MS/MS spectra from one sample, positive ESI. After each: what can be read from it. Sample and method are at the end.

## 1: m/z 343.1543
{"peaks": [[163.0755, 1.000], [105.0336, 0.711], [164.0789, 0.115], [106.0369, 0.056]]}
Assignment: Tentatively Di(propylene glycol) dibenzoate, CC(COCC(C)OC(=O)c1ccccc1)OC(=O)c1ccccc1 (C20H22O5, [M+H]+). Likely class: Benzene and substituted derivatives. tR 5.6 min.
Candidates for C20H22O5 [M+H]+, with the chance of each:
  Di(propylene glycol) dibenzoate, CC(COCC(C)OC(=O)c1ccccc1)OC(=O)c1ccccc1 (60%)
  2-(2-benzoyloxypropoxy)propyl benzoate, CC(COC(=O)c1ccccc1)OCC(C)OC(=O)c1ccccc1 (11%)
  3-(3-benzoyloxypropoxy)propyl benzoate, O=C(OCCCOCCCOC(=O)c1ccccc1)c1ccccc1 (10%)
  2-(1-benzoyloxypropan-2-yloxy)propyl benzoate, CC(COC(=O)c1ccccc1)OC(C)COC(=O)c1ccccc1 (9%)
  none of these (10%)
Peak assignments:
  163.0755: C10H11O2+
  105.0336: C7H5O+

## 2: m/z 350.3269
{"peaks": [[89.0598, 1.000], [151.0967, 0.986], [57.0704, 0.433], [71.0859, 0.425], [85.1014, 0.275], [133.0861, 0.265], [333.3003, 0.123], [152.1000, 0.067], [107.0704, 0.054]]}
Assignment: Tentatively 2-[2-(2-tridecoxyethoxy)ethoxy]ethanol, CCCCCCCCCCCCCOCCOCCOCCO or a related isomer (C19H40O4, [M+NH4]+). Likely class: Organooxygen compounds. tR 5.9 min.
Candidates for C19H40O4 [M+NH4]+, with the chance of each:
  2-[2-(2-tridecoxyethoxy)ethoxy]ethanol, CCCCCCCCCCCCCOCCOCCOCCO (59%)
  2-[2-[2-(11-methyldodecoxy)ethoxy]ethoxy]ethanol, CC(C)CCCCCCCCCCOCCOCCOCCO (7%)
  none of these (34%)
Peak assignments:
  333.3003: C19H41O4+ (NH3 lost)
  151.0967: C6H15O4+
  107.0704: C4H11O3+
  85.1014: C6H13+
  71.0859: C5H11+
  57.0704: C4H9+

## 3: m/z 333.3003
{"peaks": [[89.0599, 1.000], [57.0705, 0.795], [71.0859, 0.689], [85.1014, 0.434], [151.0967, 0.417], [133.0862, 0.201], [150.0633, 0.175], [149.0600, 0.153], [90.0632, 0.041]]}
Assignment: Tentatively 2-[2-(2-tridecoxyethoxy)ethoxy]ethanol, CCCCCCCCCCCCCOCCOCCOCCO or a related isomer (C19H40O4, [M+H]+). Likely class: Organooxygen compounds. tR 5.8 min.
Candidates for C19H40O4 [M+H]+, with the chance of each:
  2-[2-(2-tridecoxyethoxy)ethoxy]ethanol, CCCCCCCCCCCCCOCCOCCOCCO (65%)
  2-[2-[2-(11-methyldodecoxy)ethoxy]ethoxy]ethanol, CC(C)CCCCCCCCCCOCCOCCOCCO (4%)
  none of these (31%)
Peak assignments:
  151.0967: C6H15O4+
  85.1014: C6H13+
  71.0859: C5H11+
  57.0705: C4H9+

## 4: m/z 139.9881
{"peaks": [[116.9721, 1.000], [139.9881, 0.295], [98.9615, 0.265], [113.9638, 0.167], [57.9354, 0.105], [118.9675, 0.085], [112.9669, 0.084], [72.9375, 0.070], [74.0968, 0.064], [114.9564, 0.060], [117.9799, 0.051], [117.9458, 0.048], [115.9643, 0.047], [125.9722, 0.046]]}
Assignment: Likely inorganic or metal-containing ion. tR 5.8 min.

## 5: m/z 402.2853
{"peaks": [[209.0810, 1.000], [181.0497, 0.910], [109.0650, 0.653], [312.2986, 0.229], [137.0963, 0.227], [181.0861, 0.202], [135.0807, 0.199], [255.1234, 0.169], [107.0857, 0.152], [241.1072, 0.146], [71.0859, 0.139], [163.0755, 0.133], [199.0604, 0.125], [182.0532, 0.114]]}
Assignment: Ion C21H40NO6+, likely [M+NH4]+ of C21H36O6; structure open. This scan alone may not settle the call. tR 5.8 min.
Candidates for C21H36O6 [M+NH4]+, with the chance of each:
  tributyl cyclohexane-1,2,4-tricarboxylate, CCCCOC(=O)C1CCC(C(=O)OCCCC)C(C(=O)OCCCC)C1 (18%)
  tributyl cyclohexane-1,2,3-tricarboxylate, CCCCOC(=O)C1CCCC(C(=O)OCCCC)C1C(=O)OCCCC (11%)
  tributyl cyclohexane-1,3,5-tricarboxylate, CCCCOC(=O)C1CC(C(=O)OCCCC)CC(C(=O)OCCCC)C1 (9%)
  tris(2-methylpropyl) cyclohexane-1,2,3-tricarboxylate, CC(C)COC(=O)C1CCCC(C(=O)OCC(C)C)C1C(=O)OCC(C)C (7%)
  tris(2-methylpropyl) cyclohexane-1,3,5-tricarboxylate, CC(C)COC(=O)C1CC(C(=O)OCC(C)C)CC(C(=O)OCC(C)C)C1 (5%)
  none of these (50%)
Peak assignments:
  209.0810: C11H13O4+
  199.0604: C9H11O5+
  181.0861: C10H13O3+
  181.0497: C9H9O4+
  163.0755: C10H11O2+
  137.0963: C9H13O+
  135.0807: C9H11O+
  109.0650: C7H9O+
  107.0857: C8H11+
  71.0859: C5H11+

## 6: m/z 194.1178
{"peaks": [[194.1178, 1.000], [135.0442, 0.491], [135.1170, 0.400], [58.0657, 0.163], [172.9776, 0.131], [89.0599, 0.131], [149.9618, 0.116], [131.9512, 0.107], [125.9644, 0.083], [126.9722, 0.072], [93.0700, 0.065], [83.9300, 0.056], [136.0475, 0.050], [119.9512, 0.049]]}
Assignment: Tentative composition C11H16NO2+. tR 5.5 min.
Candidates, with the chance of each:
  (3-carboxyphenyl)methyl-trimethylazanium, C[N+](C)(C)Cc1cccc(C(=O)O)c1 as [M]+ (30%)
  (4-carboxyphenyl)methyl-trimethylazanium, C[N+](C)(C)Cc1ccc(C(=O)O)cc1 as [M]+ (17%)
  1,3-Benzodioxolylbutanamine, CCC(N)Cc1ccc2c(c1)OCO2 as [M+H]+ (7%)
  none of these (46%)
Peak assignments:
  194.1178: C11H16NO2+ (precursor)
  135.1170: C10H15+ (CHNO2 lost)
  135.0442: C8H7O2+ (C3H9N lost)
  93.0700: C7H9+
  58.0657: C3H8N+

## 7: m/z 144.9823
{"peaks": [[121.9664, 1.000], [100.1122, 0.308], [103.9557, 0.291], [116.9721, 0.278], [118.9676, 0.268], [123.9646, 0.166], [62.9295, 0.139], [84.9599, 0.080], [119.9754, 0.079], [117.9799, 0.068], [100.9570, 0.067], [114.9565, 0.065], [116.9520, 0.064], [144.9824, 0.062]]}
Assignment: Likely inorganic or metal-containing ion. tR 5.4 min.

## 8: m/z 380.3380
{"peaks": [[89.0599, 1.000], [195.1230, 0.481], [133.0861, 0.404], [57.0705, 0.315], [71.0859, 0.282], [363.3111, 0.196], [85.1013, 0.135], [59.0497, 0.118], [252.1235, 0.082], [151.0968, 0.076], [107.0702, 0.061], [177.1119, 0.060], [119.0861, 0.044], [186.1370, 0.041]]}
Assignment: Likely 3,6,9,12-Tetraoxatetracosan-1-ol, CCCCCCCCCCCCOCCOCCOCCOCCO or a close isomer (C20H42O5, [M+NH4]+). Likely class: Organooxygen compounds. tR 5.5 min.
Candidates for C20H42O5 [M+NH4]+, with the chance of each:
  3,6,9,12-Tetraoxatetracosan-1-ol, CCCCCCCCCCCCOCCOCCOCCOCCO (78%)
  2-[2-[2-[2-(5-methylundecoxy)ethoxy]ethoxy]ethoxy]ethanol, CCCCCCC(C)CCCCOCCOCCOCCOCCO (5%)
  none of these (17%)
Peak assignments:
  363.3111: C20H43O5+ (NH3 lost)
  195.1230: C8H19O5+
  151.0968: C6H15O4+
  119.0861: C9H11+
  107.0702: C4H11O3+
  85.1013: C6H13+
  71.0859: C5H11+
  59.0497: C3H7O+
  57.0705: C4H9+

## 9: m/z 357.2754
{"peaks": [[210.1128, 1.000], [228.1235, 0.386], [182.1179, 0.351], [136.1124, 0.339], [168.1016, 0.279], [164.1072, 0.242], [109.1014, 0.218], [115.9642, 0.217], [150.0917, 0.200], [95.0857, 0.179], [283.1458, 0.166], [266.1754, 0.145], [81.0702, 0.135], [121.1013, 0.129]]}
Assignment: Ion C19H37N2O4+, likely [M+NH4]+ of C19H33NO4; structure open. tR 5.5 min.
Peak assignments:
  228.1235: C11H18NO4+
  182.1179: C10H16NO2+
  168.1016: C9H14NO2+
  164.1072: C10H14NO+
  150.0917: C9H12NO+
  136.1124: C9H14N+
  121.1013: C9H13+
  109.1014: C8H13+
  95.0857: C7H11+
  81.0702: C6H9+

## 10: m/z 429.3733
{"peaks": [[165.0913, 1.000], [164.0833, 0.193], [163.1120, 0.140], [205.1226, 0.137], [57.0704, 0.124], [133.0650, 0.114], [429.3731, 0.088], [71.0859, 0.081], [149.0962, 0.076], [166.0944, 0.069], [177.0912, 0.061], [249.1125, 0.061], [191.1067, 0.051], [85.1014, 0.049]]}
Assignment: Ion C29H49O2+, likely [M+H]+ of C29H48O2; structure open. Likely class: Prenol lipids. tR 5.8 min.
Candidates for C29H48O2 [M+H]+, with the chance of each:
  Cc1c(C)c2c(c(C)c1O)C=CC(C)(CCCC(C)CCCC(C)CCCC(C)C)O2 (30%)
  Cc1c(C)c2c(c(C)c1O)CCC(C)(CCCC(C)CCCC(C)CCC1CC1C)O2 (8%)
  C=C(C)C(CCC(C)CCCC(C)C)CCC1(C)CCc2c(C)c(O)c(C)c(C)c2O1 (4%)
  none of these (58%)
Peak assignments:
  429.3731: C29H49O2+ (precursor)
  205.1226: C13H17O2+
  191.1067: C12H15O2+
  177.0912: C11H13O2+
  165.0913: C10H13O2+
  164.0833: C10H12O2+•
  163.1120: C11H15O+
  149.0962: C10H13O+
  133.0650: C9H9O+
  85.1014: C6H13+
  71.0859: C5H11+
  57.0704: C4H9+

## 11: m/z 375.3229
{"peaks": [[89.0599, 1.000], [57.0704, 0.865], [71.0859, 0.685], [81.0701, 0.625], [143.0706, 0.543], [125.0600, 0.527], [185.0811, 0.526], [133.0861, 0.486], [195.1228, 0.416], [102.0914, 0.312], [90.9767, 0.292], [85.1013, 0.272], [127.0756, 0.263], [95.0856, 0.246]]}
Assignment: Small ions: 143.0706 C7H11O3+, 133.0861 C6H13O3+, 127.0756 C7H11O2+, 125.0600 C7H9O2+, 102.0914 C5H12NO+, 95.0856 C7H11+, 89.0599 C4H9O2+, 85.1013 C6H13+, 81.0701 C6H9+, 71.0859 C5H11+. tR 5.6 min.

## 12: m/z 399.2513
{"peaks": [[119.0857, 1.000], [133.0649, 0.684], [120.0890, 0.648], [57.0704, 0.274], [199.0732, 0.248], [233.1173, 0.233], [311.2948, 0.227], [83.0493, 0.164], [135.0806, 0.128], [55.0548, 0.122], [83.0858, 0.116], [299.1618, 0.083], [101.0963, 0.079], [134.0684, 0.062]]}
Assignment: Tentatively Tri(butoxyethyl)phosphate, CCCCOCCOP(=O)(OCCOCCCC)OCCOCCCC (C18H39O7P, [M+H]+). tR 5.4 min.
Candidates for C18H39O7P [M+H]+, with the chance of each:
  Tri(butoxyethyl)phosphate, CCCCOCCOP(=O)(OCCOCCCC)OCCOCCCC (57%)
  none of these (43%)
Peak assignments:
  299.1618: C12H28O6P+
  199.0732: C6H16O5P+
  135.0806: C9H11O+
  133.0649: C9H9O+
  119.0857: C9H11+
  101.0963: C6H13O+
  83.0858: C6H11+
  83.0493: C5H7O+
  57.0704: C4H9+
  55.0548: C4H7+

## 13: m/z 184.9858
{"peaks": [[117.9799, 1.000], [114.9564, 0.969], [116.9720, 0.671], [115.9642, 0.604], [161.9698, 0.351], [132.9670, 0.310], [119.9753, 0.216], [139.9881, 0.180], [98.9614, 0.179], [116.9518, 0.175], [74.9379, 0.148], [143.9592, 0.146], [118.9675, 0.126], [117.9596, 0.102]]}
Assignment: Likely inorganic or metal-containing ion. tR 5.5 min.

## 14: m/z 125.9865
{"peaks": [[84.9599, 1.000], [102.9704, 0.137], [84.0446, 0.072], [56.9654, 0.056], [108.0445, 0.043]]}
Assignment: Likely calcium adduct ion: CaC3H4NO2+. tR 5.7 min.

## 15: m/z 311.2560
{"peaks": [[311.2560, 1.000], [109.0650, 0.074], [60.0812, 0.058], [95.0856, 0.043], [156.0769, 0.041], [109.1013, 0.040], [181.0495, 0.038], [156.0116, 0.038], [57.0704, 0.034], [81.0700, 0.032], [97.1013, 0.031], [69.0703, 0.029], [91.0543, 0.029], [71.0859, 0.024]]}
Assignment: Ion formula C17H36NaO3+; adduct and structure open. This ion alone may not settle the call. tR 5.9 min.

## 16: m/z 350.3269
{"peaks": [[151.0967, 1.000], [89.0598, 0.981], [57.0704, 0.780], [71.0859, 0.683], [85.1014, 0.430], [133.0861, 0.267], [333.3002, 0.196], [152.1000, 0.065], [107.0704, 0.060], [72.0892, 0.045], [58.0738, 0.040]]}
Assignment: Tentatively 2-[2-(2-tridecoxyethoxy)ethoxy]ethanol, CCCCCCCCCCCCCOCCOCCOCCO or a related isomer (C19H40O4, [M+NH4]+). Likely class: Organooxygen compounds. tR 5.6 min.
Candidates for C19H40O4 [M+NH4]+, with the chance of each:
  2-[2-(2-tridecoxyethoxy)ethoxy]ethanol, CCCCCCCCCCCCCOCCOCCOCCO (59%)
  2-[2-[2-(11-methyldodecoxy)ethoxy]ethoxy]ethanol, CC(C)CCCCCCCCCCOCCOCCOCCO (7%)
  none of these (34%)
Peak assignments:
  333.3002: C19H41O4+ (NH3 lost)
  151.0967: C6H15O4+
  107.0704: C4H11O3+
  85.1014: C6H13+
  71.0859: C5H11+
  57.0704: C4H9+

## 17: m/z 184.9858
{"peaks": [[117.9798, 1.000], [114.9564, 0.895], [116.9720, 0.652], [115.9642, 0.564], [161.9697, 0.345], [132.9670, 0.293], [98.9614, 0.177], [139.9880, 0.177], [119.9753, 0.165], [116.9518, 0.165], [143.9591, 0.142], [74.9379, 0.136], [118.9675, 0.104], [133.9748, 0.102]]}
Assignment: Likely inorganic or metal-containing ion. tR 5.9 min.

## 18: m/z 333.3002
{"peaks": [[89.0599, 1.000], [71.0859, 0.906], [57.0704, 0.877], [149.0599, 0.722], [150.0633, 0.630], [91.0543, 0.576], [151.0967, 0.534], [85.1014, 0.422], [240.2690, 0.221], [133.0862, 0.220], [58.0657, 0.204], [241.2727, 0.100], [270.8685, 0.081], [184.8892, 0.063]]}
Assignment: Tentatively 2-[2-(2-tridecoxyethoxy)ethoxy]ethanol, CCCCCCCCCCCCCOCCOCCOCCO or a related isomer (C19H40O4, [M+H]+). Likely class: Organooxygen compounds. tR 5.4 min.
Candidates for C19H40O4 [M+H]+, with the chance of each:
  2-[2-(2-tridecoxyethoxy)ethoxy]ethanol, CCCCCCCCCCCCCOCCOCCOCCO (60%)
  2-[2-[2-(11-methyldodecoxy)ethoxy]ethoxy]ethanol, CC(C)CCCCCCCCCCOCCOCCOCCO (4%)
  none of these (36%)
Peak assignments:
  151.0967: C6H15O4+
  91.0543: C7H7+
  85.1014: C6H13+
  71.0859: C5H11+
  57.0704: C4H9+

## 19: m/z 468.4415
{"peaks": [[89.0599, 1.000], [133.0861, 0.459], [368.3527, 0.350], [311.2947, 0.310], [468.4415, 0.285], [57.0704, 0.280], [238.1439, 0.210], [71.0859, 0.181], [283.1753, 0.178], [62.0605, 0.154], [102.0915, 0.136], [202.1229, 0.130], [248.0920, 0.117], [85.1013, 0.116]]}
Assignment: Tentative composition C29H58NO3+. tR 5.8 min.
Candidates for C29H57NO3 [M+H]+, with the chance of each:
  CCCCCCCCCCCCCCCCCC(=O)OCCN1C(C)(C)CC(O)CC1(C)C (35%)
  none of these (65%)
Peak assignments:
  468.4415: C29H58NO3+ (precursor)
  368.3527: C23H46NO2+
  311.2947: C20H39O2+
  102.0915: C5H12NO+
  85.1013: C6H13+
  71.0859: C5H11+
  62.0605: C2H8NO+
  57.0704: C4H9+

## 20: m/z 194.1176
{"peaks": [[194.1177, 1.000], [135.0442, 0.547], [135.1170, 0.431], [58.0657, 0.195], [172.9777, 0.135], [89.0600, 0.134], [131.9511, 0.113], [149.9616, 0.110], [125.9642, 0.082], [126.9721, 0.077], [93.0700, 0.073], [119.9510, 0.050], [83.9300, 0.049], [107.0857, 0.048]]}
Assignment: Tentative composition C11H16NO2+. tR 5.8 min.
Candidates, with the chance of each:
  (3-carboxyphenyl)methyl-trimethylazanium, C[N+](C)(C)Cc1cccc(C(=O)O)c1 as [M]+ (30%)
  (4-carboxyphenyl)methyl-trimethylazanium, C[N+](C)(C)Cc1ccc(C(=O)O)cc1 as [M]+ (17%)
  1,3-Benzodioxolylbutanamine, CCC(N)Cc1ccc2c(c1)OCO2 as [M+H]+ (7%)
  none of these (46%)
Peak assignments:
  194.1177: C11H16NO2+ (precursor)
  135.1170: C10H15+ (CHNO2 lost)
  135.0442: C8H7O2+ (C3H9N lost)
  107.0857: C8H11+ (C3H5NO2 lost)
  93.0700: C7H9+
  58.0657: C3H8N+

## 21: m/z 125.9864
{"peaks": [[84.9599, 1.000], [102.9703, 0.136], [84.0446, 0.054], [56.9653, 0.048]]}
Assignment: Likely calcium adduct ion: CaC3H4NO2+. tR 5.5 min.

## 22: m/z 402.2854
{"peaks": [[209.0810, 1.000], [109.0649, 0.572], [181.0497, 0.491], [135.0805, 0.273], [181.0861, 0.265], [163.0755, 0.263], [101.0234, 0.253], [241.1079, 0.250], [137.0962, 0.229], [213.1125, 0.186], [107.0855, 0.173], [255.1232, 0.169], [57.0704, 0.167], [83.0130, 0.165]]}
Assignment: Small ions: 137.0962 C9H13O+, 135.0805 C9H11O+, 109.0649 C7H9O+, 107.0855 C8H11+, 101.0234 C4H5O3+, 83.0130 C4H3O2+, 57.0704 C4H9+. tR 5.6 min.

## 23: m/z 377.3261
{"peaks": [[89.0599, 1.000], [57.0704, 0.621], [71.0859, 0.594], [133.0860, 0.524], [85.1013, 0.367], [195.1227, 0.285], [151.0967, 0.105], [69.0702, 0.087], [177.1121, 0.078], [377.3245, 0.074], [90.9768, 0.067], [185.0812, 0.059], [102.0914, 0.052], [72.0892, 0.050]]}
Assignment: Tentatively 2-[2-[2-(2-tridecoxyethoxy)ethoxy]ethoxy]ethanol, CCCCCCCCCCCCCOCCOCCOCCOCCO or a related isomer (C21H44O5, [M+H]+). Likely class: Organooxygen compounds. tR 5.4 min.
Candidates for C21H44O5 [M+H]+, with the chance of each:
  2-[2-[2-(2-tridecoxyethoxy)ethoxy]ethoxy]ethanol, CCCCCCCCCCCCCOCCOCCOCCOCCO (57%)
  none of these (43%)
Peak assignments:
  377.3245: C21H45O5+ (precursor)
  195.1227: C8H19O5+
  151.0967: C6H15O4+
  85.1013: C6H13+
  71.0859: C5H11+
  69.0702: C5H9+
  57.0704: C4H9+

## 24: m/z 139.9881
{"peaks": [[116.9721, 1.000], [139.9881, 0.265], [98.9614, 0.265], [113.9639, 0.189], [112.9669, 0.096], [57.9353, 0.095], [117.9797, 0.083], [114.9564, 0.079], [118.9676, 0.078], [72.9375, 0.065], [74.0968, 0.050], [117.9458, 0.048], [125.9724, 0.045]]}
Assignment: Likely inorganic or metal-containing ion. tR 5.6 min.

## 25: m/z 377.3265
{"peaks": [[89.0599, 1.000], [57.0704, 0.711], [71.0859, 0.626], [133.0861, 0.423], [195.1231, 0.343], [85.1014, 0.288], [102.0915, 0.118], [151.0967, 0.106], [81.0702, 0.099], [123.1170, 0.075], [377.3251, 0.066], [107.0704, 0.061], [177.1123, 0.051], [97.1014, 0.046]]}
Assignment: Tentatively 2-[2-[2-(2-tridecoxyethoxy)ethoxy]ethoxy]ethanol, CCCCCCCCCCCCCOCCOCCOCCOCCO or a related isomer (C21H44O5, [M+H]+). Likely class: Organooxygen compounds. tR 5.6 min.
Candidates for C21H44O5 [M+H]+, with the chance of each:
  2-[2-[2-(2-tridecoxyethoxy)ethoxy]ethoxy]ethanol, CCCCCCCCCCCCCOCCOCCOCCOCCO (57%)
  none of these (43%)
Peak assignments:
  377.3251: C21H45O5+ (precursor)
  195.1231: C8H19O5+
  151.0967: C6H15O4+
  123.1170: C9H15+
  107.0704: C4H11O3+
  97.1014: C7H13+
  85.1014: C6H13+
  81.0702: C6H9+
  71.0859: C5H11+
  57.0704: C4H9+

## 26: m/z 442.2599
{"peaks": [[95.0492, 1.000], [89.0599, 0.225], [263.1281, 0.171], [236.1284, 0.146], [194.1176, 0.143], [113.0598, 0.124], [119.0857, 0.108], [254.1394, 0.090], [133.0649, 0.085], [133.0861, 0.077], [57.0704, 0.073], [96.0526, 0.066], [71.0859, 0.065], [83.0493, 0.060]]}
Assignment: Tentative formulas, best first: C26H36NO5+, score 0.69. Under C26H36NO5+: assigned ions: 263.1281 C15H19O4+, 254.1394 C13H20NO4+, 236.1284 C13H18NO3+, 194.1176 C11H16NO2+, 133.0649 C9H9O+, 119.0857 C9H11+, 113.0598 C6H9O2+, 95.0492 C6H7O+, 83.0493 C5H7O+, 71.0859 C5H11+, 57.0704 C4H9+. tR 5.6 min.

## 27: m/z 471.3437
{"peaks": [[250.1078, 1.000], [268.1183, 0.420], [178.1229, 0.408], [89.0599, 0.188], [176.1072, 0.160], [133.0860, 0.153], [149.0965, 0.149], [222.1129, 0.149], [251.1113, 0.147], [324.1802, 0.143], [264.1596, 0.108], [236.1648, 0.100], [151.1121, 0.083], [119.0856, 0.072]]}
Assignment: Tentative composition C25H47N2O6+. tR 5.7 min.
Peak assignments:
  250.1078: C13H16NO4+
  236.1648: C14H22NO2+
  222.1129: C12H16NO3+
  178.1229: C11H16NO+
  176.1072: C11H14NO+
  151.1121: C10H15O+
  149.0965: C10H13O+
  119.0856: C9H11+

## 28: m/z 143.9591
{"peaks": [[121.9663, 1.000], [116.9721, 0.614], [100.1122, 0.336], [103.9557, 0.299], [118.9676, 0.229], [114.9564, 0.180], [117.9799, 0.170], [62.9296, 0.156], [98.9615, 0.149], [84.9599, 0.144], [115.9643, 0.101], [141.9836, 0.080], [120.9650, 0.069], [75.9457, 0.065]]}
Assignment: Likely inorganic or metal-containing ion. tR 5.4 min.

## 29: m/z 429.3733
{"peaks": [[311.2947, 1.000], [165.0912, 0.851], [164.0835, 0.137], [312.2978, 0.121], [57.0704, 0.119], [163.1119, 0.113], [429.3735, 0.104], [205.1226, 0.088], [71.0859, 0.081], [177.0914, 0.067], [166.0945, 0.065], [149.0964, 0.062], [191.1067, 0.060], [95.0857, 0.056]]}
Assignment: Ion C29H49O2+, likely [M+H]+ of C29H48O2; structure open. This scan alone may not settle the call. tR 5.6 min.
Candidates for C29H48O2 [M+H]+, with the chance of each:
  Cc1c(C)c2c(c(C)c1O)C=CC(C)(CCCC(C)CCCC(C)CCCC(C)C)O2 (30%)
  Cc1c(C)c2c(c(C)c1O)CCC(C)(CCCC(C)CCCC(C)CCC1CC1C)O2 (6%)
  C=C(C)C(CCC(C)CCCC(C)C)CCC1(C)CCc2c(C)c(O)c(C)c(C)c2O1 (4%)
  none of these (60%)
Peak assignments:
  429.3735: C29H49O2+ (precursor)
  311.2947: C20H39O2+
  205.1226: C13H17O2+
  191.1067: C12H15O2+
  177.0914: C11H13O2+
  165.0912: C10H13O2+
  164.0835: C10H12O2+•
  163.1119: C11H15O+
  149.0964: C10H13O+
  95.0857: C7H11+
  71.0859: C5H11+
  57.0704: C4H9+

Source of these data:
Organism or sample type: Mus musculus
Instrument: Q Exactive
Study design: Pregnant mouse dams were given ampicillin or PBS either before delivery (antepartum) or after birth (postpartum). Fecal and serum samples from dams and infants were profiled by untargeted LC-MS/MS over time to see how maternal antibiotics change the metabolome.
Method: C18 positive mode DDA Q Exactive
Data set: Maternal Infant Mouse Antibiotics
Repository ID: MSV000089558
